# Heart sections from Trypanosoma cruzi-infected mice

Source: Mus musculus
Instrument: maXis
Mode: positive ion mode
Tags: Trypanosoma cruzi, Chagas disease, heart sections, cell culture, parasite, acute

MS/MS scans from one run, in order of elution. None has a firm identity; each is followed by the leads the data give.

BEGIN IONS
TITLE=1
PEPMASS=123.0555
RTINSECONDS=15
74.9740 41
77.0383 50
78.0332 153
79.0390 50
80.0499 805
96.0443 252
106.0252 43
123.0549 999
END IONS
[M+H]+ of C6H6N2O, probably Nicotinamide, NC(=O)c1cccnc1. Class: Pyridines and derivatives. Estimated probability 0.90.
Possible structures for C6H6N2O [M+H]+ (probability): 90% Nicotinamide, NC(=O)c1cccnc1; 10% none of these
Peaks: 78.0332 C5H4N+ (loss of CH3NO); 80.0499 C5H6N+ (loss of HNCO); 96.0443 C5H6NO+ (loss of HCN); 123.0549 C6H7N2O+ precursor

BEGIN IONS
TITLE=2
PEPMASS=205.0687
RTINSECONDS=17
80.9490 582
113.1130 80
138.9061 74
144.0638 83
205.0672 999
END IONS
Ion formula probably C6H14NaO6+. A better scan would help confirm this.

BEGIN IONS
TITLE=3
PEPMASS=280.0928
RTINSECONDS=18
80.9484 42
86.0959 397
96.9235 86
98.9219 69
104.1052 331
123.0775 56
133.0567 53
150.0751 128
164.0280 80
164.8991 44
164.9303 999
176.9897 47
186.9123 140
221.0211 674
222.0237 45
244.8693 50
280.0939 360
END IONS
The ion is C8H20NNaO6P+. Some main peaks are unassigned, so the spectrum may be mixed.

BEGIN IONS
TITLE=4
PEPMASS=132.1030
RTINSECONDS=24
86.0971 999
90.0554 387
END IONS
[M+H]+ of C6H13NO2; a weak lead is Leucine, CC(C)CC(N)C(=O)O or something close to it. Class: Carboxylic acids and derivatives. Estimated probability 0.63.
Possible structures for C6H13NO2 [M+H]+ (probability): 63% Leucine, CC(C)CC(N)C(=O)O; 5% Isoleucine, CCC(C)C(N)C(=O)O; 32% none of these
Peaks: 86.0971 C5H12N+ (loss of CH2O2); 90.0554 C3H8NO2+ (loss of C3H6)

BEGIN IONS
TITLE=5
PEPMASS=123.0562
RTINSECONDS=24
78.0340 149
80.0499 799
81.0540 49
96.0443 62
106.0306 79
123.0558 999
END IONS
[M+H]+ of C6H6N2O, probably Nicotinamide, NC(=O)c1cccnc1. Class: Pyridines and derivatives. Estimated probability 0.90.
Possible structures for C6H6N2O [M+H]+ (probability): 90% Nicotinamide, NC(=O)c1cccnc1; 10% none of these
Peaks: 78.0340 C5H4N+ (loss of CH3NO); 80.0499 C5H6N+ (loss of HNCO); 96.0443 C5H6NO+ (loss of HCN); 123.0558 C6H7N2O+ precursor

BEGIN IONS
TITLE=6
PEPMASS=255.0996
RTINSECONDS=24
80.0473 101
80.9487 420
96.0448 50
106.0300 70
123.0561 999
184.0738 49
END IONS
Tentatively Nicotinamide riboside, NC(=O)c1ccc[n+](C2OC(CO)C(O)C2O)c1 (C11H15N2O5, [M]+). Class: Organooxygen compounds. Estimated probability 0.66.
Possible structures for C11H15N2O5 [M]+ (probability): 66% Nicotinamide riboside, NC(=O)c1ccc[n+](C2OC(CO)C(O)C2O)c1; 5% NC(=O)c1ccc[n+](C2(CO)OCC(O)C2O)c1; 29% none of these
Peaks: 96.0448 C5H6NO+; 123.0561 C6H7N2O+

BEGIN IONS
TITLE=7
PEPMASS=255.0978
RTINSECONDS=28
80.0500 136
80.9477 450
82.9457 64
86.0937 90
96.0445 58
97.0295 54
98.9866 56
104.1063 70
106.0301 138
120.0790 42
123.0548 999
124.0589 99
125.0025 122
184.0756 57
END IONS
Tentatively Nicotinamide riboside, NC(=O)c1ccc[n+](C2OC(CO)C(O)C2O)c1 (C11H15N2O5, [M]+). Estimated probability 0.66.
Possible structures for C11H15N2O5 [M]+ (probability): 66% Nicotinamide riboside, NC(=O)c1ccc[n+](C2OC(CO)C(O)C2O)c1; 5% NC(=O)c1ccc[n+](C2(CO)OCC(O)C2O)c1; 29% none of these
Peaks: 80.0500 C5H6N+; 96.0445 C5H6NO+; 97.0295 C5H5O2+; 123.0548 C6H7N2O+

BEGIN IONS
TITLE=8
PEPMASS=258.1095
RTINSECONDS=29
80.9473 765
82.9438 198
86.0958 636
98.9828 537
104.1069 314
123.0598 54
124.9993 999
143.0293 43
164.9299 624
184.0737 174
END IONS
Ion formula probably C8H21NO6P+. A better scan would help confirm this.

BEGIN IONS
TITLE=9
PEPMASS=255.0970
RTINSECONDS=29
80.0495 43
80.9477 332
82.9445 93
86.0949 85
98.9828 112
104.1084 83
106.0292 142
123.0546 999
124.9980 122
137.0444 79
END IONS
Tentatively Nicotinamide riboside, NC(=O)c1ccc[n+](C2OC(CO)C(O)C2O)c1 (C11H15N2O5, [M]+). Class: Organooxygen compounds. Estimated probability 0.66.
Possible structures for C11H15N2O5 [M]+ (probability): 66% Nicotinamide riboside, NC(=O)c1ccc[n+](C2OC(CO)C(O)C2O)c1; 5% NC(=O)c1ccc[n+](C2(CO)OCC(O)C2O)c1; 29% none of these
Peaks: 80.0495 C5H6N+; 106.0292 C6H4NO+; 123.0546 C6H7N2O+; 124.9980 C4HN2O3+; 137.0444 C4H9O5+

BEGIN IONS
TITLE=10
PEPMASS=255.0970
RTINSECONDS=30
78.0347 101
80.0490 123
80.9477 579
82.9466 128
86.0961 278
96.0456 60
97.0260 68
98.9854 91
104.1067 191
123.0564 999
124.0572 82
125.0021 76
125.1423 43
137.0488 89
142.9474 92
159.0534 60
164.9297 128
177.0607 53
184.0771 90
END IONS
Tentatively Nicotinamide riboside, NC(=O)c1ccc[n+](C2OC(CO)C(O)C2O)c1 (C11H15N2O5, [M]+). Class: Organooxygen compounds. Estimated probability 0.66.
Possible structures for C11H15N2O5 [M]+ (probability): 66% Nicotinamide riboside, NC(=O)c1ccc[n+](C2OC(CO)C(O)C2O)c1; 5% NC(=O)c1ccc[n+](C2(CO)OCC(O)C2O)c1; 29% none of these
Peaks: 78.0347 C5H4N+; 80.0490 C5H6N+; 86.0961 C5H12N+; 123.0564 C6H7N2O+

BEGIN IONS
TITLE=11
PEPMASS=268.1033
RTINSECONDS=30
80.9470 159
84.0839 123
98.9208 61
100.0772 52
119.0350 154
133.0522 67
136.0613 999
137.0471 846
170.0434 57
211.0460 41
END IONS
[M+H]+ of C10H13N5O4, probably Adenosine, Nc1ncnc2c1ncn2C1OC(CO)C(O)C1O. Class: Purine nucleosides. Estimated probability 0.79.
Possible structures for C10H13N5O4 [M+H]+ (probability): 79% Adenosine, Nc1ncnc2c1ncn2C1OC(CO)C(O)C1O; 21% none of these
Peaks: 119.0350 C5H3N4+; 136.0613 C5H6N5+ protonated adenine; 137.0471 C7H7NO2+•; 211.0460 C7H7N4O4+ (loss of C3H7N)

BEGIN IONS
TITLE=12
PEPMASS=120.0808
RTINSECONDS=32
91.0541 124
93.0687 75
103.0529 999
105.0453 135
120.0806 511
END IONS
The ion is C8H10N+. A better scan would help confirm this.

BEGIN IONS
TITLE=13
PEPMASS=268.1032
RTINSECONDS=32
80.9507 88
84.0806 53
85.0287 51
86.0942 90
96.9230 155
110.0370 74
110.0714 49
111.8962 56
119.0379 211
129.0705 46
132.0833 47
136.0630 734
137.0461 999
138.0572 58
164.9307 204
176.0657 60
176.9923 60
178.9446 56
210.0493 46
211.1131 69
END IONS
C10H14N5O4+; most likely C10H13N5O4 as [M+H]+. No structure assigned. Class: Purine nucleosides. Estimated probability 0.84.
Possible structures for C10H13N5O4 [M+H]+ (probability): 14% Adenosine, Nc1ncnc2c1ncn2C1OC(CO)C(O)C1O; 5% 2-(hydroxymethyl)-5-(2-imino-1H-purin-9-yl)oxolane-3,4-diol, N=c1nc2c(c[nH]1)ncn2C1OC(CO)C(O)C1O; 4% Nc1nncc2c1ncn2C1OC(CO)C(O)C1O; 77% none of these
Peaks: 84.0806 C5H10N+; 85.0287 C4H5O2+; 110.0714 C5H8N3+; 136.0630 C7H8N2O+•; 137.0461 C5H5N4O+; 176.0657 C5H10N3O4+ (loss of C5H4N2); 210.0493 C8H8N3O4+ (loss of C2H6N2)

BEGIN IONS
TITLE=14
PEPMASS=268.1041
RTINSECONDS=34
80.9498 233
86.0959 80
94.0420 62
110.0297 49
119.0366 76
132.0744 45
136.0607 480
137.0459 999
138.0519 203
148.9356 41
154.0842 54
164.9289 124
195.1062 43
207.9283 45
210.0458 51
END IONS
[M+H]+ of C10H13N5O4, probably Adenosine, Nc1ncnc2c1ncn2C1OC(CO)C(O)C1O. Estimated probability 0.76.
Possible structures for C10H13N5O4 [M+H]+ (probability): 76% Adenosine, Nc1ncnc2c1ncn2C1OC(CO)C(O)C1O; 24% none of these
Peaks: 137.0459 C5H5N4O+

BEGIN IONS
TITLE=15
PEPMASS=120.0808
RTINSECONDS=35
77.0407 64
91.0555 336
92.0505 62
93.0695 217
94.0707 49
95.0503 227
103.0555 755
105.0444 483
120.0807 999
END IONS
Ion formula probably C8H10N+. A better scan would help confirm this.
